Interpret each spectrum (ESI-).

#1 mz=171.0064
171.006 (rel. 42) [precursor]
134.857 (rel. 6)
78.959 (rel. 100) [O3P-]
Best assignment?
Ion C3H8O6P-, likely [M-H]- of C3H9O6P; structure open. A better scan would help confirm this. (p = 0.91). Retention 5.5 min. CE 20.
Structure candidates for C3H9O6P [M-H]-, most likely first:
Glycerol 3-phosphate, O=P(O)(O)OCC(O)CO 0.31
Glycerol 2-phosphate, O=P(O)(O)OC(CO)CO 0.06
none of these 0.63

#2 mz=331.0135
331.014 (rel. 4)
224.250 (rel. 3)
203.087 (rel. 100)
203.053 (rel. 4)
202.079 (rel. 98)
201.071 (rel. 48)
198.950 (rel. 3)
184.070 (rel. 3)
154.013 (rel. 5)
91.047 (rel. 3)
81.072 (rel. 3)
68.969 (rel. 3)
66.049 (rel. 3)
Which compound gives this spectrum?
Ranked ion formulas (unconfirmed): C20H12Br- (63% of fragment height). Retention 5.4 min. CE 40.

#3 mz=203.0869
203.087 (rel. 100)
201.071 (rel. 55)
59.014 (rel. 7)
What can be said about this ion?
Best ion formula, uncertain: C16H11-. The spectrum may be mixed. Retention 5.6 min. CE 40.

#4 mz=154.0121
154.013 (rel. 84) [precursor]
98.473 (rel. 20)
71.014 (rel. 100) [C3H3O2-]
55.459 (rel. 17)
Identity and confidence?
[M+Na-2H]- of C4H7NO4, probably Aspartic acid, NC(CC(=O)O)C(=O)O. Class: Carboxylic acids and derivatives. This ion alone may not settle the call. (p = 0.86). Retention 5.4 min. CE 40.

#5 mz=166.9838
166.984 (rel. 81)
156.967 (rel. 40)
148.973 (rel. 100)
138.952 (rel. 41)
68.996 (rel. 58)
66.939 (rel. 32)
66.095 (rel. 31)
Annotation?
Reads as inorganic or metal-containing ion. (p = 0.65). Retention 5.6 min. CE 40.

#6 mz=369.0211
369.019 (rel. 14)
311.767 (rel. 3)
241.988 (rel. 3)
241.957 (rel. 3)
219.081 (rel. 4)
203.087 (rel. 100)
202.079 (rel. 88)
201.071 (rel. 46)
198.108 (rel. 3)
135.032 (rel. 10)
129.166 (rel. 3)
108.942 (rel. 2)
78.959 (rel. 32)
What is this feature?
The ion is C10H11N4NaO8P-. This ion alone may not settle the call. Some main peaks are unassigned, so the spectrum may be mixed. Retention 5.5 min. CE 40.

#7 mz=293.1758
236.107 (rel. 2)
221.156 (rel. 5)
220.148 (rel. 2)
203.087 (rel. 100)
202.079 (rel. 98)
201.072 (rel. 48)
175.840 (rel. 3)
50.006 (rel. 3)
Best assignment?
Best ion formula, uncertain: C17H25O4-. Some main peaks are unassigned, so the spectrum may be mixed. Retention 5.6 min. CE 40.

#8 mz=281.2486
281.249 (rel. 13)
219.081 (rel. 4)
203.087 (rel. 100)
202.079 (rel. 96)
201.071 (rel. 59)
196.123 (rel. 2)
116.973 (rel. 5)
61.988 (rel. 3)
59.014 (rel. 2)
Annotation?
The ion is C18H33O2-. Some main peaks are unassigned, so the spectrum may be mixed. Retention 5.6 min. CE 40.

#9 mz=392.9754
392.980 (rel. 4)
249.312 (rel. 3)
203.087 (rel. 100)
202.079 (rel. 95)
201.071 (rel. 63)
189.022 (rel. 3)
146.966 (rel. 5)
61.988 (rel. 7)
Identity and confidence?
Ranked ion formulas (unconfirmed): C18H11Cl2O4S- (82% of fragment height). Retention 5.5 min. CE 40.

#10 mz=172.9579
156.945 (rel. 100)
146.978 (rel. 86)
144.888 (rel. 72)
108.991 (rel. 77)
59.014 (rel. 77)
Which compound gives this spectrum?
Reads as inorganic or metal-containing ion. (p = 0.65). Retention 5.5 min. CE 40.

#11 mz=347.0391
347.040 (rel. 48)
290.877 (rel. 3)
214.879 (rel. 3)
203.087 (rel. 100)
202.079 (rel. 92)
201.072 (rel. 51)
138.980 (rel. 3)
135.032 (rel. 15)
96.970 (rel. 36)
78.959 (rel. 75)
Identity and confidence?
[M-H]- of C10H13N4O8P; best candidate, uncertain: Inosine-5'-monophosphate, O=c1nc[nH]c2c1ncn2C1OC(COP(=O)(O)O)C(O)C1O. Some main peaks are unassigned, so the spectrum may be mixed. Retention 5.5 min. CE 30.

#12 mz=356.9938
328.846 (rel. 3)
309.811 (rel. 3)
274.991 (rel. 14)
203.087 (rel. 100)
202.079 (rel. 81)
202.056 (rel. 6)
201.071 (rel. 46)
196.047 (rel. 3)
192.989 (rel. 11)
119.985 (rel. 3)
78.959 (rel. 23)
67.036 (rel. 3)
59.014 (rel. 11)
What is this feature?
Ranked ion formulas (unconfirmed): C18H11BrFO2- (56% of fragment height). Retention 5.5 min. CE 40.

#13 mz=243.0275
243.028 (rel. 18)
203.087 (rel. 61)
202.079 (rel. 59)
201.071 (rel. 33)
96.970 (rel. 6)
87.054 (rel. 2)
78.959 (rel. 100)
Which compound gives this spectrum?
Ion C6H12O8P-, likely [M-H]- of C6H13O8P; structure open. Some main peaks are unassigned, so the spectrum may be mixed. Retention 5.7 min. CE 40.

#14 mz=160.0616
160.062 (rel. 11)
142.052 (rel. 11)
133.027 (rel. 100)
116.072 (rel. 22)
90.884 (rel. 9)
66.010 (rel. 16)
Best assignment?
Ion C6H10NO4-, likely [M-H]- of C6H11NO4; structure open. Retention 5.5 min. CE 40.

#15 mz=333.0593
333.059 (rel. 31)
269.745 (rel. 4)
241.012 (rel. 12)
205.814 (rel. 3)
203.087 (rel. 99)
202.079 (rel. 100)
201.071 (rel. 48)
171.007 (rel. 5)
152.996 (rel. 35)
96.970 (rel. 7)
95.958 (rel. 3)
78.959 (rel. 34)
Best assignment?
Ranked ion formulas (unconfirmed): C20H13O3S- (58% of fragment height). Losses from the precursor: C6H12O6 to 152.996. Retention 5.6 min. CE 40.

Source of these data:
Instrument: Thermo Orbitrap Exploris 120
Preparation in this study: 25 mg colon homogenized in 80% methanol, extracted at -20°C, dried, reconstituted; HILIC (Atlantis BEH Z-HILIC) LC-MS on Orbitrap Exploris 120, negative ESI, m/z 70-1050; pooled QC.
Run type: pooled QC
Method: QC scan range m/z 150-400
Sample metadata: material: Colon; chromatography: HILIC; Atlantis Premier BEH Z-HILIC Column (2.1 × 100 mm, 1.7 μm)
Study: Untargeted metabolomics of the colon tissues from TIGARf/f mice and TIGARf/fVil1-Cre mice
